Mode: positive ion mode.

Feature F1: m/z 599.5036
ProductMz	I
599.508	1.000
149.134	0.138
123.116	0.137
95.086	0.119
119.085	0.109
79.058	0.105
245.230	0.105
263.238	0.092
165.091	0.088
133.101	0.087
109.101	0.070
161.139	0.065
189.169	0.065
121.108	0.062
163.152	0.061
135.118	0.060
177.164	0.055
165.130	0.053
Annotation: Best ion formula, uncertain: C39H67O4+. Retention 1130 s.

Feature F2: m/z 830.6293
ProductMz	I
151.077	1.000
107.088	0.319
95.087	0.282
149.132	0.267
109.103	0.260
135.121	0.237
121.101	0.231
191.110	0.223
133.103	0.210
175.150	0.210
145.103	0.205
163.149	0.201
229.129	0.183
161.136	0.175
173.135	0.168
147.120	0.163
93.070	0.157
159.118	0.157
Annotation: Low-mass fragments fit 163.149 C12H19+, 159.118 C12H15+, 121.101 C9H13+, 95.087 C7H11+, 93.070 C7H9+. No formula scored well. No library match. Retention 1134 s.

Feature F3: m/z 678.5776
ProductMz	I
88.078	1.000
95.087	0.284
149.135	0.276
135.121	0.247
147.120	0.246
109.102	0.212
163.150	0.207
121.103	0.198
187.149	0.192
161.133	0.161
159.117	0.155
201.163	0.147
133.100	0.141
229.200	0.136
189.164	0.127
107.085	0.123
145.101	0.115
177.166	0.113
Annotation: Low-mass fragments fit 161.133 C12H17+, 159.117 C12H15+, 109.102 C8H13+, 107.085 C8H11+, 95.087 C7H11+. No formula scored well. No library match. Retention 1134 s.

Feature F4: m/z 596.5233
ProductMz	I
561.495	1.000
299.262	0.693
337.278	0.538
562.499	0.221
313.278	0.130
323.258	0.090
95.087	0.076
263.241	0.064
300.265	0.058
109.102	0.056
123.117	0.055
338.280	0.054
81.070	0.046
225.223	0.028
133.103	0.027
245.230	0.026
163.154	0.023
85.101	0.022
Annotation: Composition C36H70NO5+; not identified further. Retention 1144 s.

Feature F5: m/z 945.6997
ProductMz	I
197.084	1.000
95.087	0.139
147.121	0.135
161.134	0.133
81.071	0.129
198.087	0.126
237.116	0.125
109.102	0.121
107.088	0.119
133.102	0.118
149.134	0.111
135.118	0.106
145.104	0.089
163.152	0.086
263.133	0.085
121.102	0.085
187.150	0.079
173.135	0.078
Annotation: Low-mass fragments fit 135.118 C10H15+, 133.102 C10H13+, 121.102 C9H13+, 109.102 C8H13+, 81.071 C6H9+. No formula scored well. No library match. Retention 1149 s.

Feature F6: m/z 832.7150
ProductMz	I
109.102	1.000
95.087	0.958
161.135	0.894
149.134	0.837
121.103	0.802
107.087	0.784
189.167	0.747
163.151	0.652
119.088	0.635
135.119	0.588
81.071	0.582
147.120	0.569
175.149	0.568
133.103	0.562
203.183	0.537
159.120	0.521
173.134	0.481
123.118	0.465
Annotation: Low-mass fragments fit 123.118 C9H15+, 109.102 C8H13+, 107.087 C8H11+, 81.071 C6H9+. No formula scored well. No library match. Retention 1152 s.

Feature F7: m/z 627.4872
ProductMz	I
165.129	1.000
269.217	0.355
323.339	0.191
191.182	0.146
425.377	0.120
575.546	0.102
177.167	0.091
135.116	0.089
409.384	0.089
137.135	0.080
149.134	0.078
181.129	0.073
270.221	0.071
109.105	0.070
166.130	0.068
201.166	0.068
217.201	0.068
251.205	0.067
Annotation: No formula scored well. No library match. Retention 1156 s.

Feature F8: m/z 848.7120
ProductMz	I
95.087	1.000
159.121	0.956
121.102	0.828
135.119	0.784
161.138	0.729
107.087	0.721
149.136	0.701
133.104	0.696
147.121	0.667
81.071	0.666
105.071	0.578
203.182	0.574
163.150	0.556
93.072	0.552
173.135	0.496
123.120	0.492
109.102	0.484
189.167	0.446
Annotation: Low-mass fragments fit 121.102 C9H13+, 109.102 C8H13+, 105.071 C8H9+, 95.087 C7H11+, 81.071 C6H9+. No formula scored well. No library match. Retention 1156 s.

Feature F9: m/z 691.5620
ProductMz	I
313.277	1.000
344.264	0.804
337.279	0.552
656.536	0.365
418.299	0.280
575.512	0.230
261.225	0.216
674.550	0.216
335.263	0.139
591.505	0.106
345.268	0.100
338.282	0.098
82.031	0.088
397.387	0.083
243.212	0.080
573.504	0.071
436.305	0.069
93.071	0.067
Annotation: Low-mass fragments fit 93.071 C7H9+. No formula scored well. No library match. Retention 1158 s.

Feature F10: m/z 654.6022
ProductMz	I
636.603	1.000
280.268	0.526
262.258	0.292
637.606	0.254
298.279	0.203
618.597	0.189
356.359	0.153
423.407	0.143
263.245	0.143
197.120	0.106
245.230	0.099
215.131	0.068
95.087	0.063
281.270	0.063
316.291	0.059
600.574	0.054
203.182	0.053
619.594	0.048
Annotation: Composition C40H80NO5+; not identified further. A better scan would help confirm this. Much of the strong signal is not assigned to this ion. Retention 1160 s.

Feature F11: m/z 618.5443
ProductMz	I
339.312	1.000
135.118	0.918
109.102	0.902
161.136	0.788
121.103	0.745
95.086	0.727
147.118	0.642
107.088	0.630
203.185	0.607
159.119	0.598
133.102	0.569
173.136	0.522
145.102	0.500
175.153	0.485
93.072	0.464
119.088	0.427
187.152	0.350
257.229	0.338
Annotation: Low-mass fragments fit 145.102 C11H13+, 133.102 C10H13+, 109.102 C8H13+, 95.086 C7H11+. No formula scored well. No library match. Retention 1161 s.

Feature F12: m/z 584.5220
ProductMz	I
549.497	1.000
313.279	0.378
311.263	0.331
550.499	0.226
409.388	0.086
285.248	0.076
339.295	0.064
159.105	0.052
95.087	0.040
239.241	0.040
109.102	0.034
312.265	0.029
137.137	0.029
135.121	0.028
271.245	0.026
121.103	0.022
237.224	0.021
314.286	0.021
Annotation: Composition C35H70NO5+; not identified further. A better scan would help confirm this. Much of the strong signal is not assigned to this ion. Retention 1163 s.

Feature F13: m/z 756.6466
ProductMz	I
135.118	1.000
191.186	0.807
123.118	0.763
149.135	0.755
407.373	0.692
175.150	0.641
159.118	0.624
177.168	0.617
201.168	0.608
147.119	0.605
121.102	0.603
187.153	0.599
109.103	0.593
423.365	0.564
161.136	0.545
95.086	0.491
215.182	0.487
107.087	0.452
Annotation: Best ion formula, uncertain: C48H86NO5+. Much of the strong signal is not assigned to this ion. Retention 1164 s.

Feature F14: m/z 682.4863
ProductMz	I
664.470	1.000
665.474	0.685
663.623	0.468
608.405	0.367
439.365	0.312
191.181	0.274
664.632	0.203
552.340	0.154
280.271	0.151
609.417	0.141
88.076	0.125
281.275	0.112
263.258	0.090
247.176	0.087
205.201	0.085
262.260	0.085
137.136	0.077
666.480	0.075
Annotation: Low-mass fragments fit 88.076 C4H10NO+. No formula scored well. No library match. Retention 1175 s.

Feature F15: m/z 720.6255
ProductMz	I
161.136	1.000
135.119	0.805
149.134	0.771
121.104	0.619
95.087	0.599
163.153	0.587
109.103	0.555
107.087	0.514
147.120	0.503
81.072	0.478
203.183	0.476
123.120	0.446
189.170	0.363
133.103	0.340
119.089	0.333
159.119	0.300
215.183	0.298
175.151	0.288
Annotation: Best ion formula, uncertain: C48H82NO3+. Much of the strong signal is not assigned to this ion. Retention 1179 s.

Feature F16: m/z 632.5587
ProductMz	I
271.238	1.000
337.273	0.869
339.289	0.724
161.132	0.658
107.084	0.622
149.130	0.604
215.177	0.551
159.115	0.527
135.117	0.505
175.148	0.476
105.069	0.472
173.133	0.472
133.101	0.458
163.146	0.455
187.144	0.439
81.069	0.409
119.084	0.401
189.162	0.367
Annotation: Best ion formula, uncertain: C40H74NO4+. Confidence 0.58. Retention 1189 s.
Peaks: 81.069: C6H9+; 105.069: C8H9+; 119.084: C9H11+; 133.101: C10H13+; 135.117: C10H15+; 161.132: C12H17+; 173.133: C13H17+; 175.148: C13H19+; 189.162: C14H21+; 337.273: C21H37O3+; 339.289: C21H39O3+

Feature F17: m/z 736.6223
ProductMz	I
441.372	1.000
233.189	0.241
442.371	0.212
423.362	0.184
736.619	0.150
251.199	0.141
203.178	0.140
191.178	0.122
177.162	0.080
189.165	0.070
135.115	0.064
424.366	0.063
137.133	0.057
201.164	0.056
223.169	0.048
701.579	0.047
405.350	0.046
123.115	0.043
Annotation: Best ion formula, uncertain: C48H82NO4+. Confidence 0.82. Retention 1195 s.
Peaks: 137.133: C10H17+; 189.165: C14H21+; 201.164: C15H21+; 203.178: C15H23+; 223.169: C14H23O2+; 233.189: C16H25O+; 251.199: C16H27O2+; 405.350: C30H45+; 423.362: C30H47O+; 441.372: C30H49O2+; 442.371: C29H48NO2+; 736.619: C48H82NO4+ (precursor)

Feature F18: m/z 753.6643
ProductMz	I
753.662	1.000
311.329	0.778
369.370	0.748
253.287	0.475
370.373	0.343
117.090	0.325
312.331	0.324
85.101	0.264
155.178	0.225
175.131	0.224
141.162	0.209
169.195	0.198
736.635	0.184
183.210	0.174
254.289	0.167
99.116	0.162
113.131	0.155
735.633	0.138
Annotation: Best ion formula, uncertain: C42H90NO9+. The selected precursor is its M+1 isotope peak. Confidence 0.66. Retention 1197 s.

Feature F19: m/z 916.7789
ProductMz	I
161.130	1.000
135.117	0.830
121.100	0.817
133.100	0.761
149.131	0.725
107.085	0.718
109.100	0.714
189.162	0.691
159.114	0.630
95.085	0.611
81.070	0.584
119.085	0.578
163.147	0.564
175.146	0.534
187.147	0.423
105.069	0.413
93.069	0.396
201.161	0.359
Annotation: Low-mass fragments fit 135.117 C10H15+, 107.085 C8H11+, 105.069 C8H9+, 95.085 C7H11+, 81.070 C6H9+. No formula scored well. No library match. Retention 1198 s.

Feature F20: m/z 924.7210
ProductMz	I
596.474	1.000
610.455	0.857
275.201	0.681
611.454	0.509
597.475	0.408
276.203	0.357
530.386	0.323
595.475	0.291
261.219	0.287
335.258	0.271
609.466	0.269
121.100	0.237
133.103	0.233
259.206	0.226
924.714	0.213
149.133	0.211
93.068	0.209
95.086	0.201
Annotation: Low-mass fragments fit 149.133 C11H17+, 95.086 C7H11+. No formula scored well. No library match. Retention 1199 s.

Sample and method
Organism: Euphorbia cyparissias
MS platform: Maxis II q-TOF
Preparation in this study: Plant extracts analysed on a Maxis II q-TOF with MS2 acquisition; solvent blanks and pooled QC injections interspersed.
Data set: Various plant parts
